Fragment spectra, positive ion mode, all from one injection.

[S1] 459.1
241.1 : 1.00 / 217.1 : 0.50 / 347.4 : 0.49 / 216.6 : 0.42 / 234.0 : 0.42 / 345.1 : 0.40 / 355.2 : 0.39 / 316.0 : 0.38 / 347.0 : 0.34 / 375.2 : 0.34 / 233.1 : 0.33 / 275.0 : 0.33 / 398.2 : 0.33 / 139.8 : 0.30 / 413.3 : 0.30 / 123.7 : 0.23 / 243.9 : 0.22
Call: Tentative composition C18H28NaO12+. Another ion of the same compound would help confirm this. Eluted at 3.4 min.

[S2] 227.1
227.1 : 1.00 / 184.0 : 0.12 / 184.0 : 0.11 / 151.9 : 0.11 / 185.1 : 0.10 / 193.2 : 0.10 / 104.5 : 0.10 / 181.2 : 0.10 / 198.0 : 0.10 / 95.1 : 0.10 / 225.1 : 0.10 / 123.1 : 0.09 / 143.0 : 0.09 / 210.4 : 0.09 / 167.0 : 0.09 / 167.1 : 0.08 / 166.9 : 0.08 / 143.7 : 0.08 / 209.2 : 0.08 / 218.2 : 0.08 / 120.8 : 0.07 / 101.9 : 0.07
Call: Tentative composition C10H20NaO4+. The call may need more than this one scan. Eluted at 4.5 min.

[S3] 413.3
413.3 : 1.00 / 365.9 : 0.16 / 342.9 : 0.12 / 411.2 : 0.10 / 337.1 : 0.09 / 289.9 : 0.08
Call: Tentative composition C22H46NaO5+. Another ion of the same compound would help confirm this. Eluted at 7.8 min.

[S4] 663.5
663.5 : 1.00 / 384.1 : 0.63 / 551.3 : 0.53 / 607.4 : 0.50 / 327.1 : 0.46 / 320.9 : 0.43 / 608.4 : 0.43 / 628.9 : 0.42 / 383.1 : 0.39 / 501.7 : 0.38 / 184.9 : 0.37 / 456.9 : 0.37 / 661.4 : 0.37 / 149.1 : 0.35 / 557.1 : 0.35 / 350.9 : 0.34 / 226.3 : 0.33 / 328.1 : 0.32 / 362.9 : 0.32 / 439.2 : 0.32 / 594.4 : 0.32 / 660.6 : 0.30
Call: Tentative composition C42H64O4P+. The call may need more than this one scan. Eluted at 9.1 min.

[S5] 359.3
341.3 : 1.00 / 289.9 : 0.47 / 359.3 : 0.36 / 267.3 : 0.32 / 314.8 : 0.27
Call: Tentative composition C21H43O4+. This scan alone may not settle the call. Eluted at 8.3 min.

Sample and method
Species: Homo sapiens
Instrument: maXis
Preparation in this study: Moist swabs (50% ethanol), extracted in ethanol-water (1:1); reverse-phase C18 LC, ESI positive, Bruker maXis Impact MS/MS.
Material: skin swab
Title: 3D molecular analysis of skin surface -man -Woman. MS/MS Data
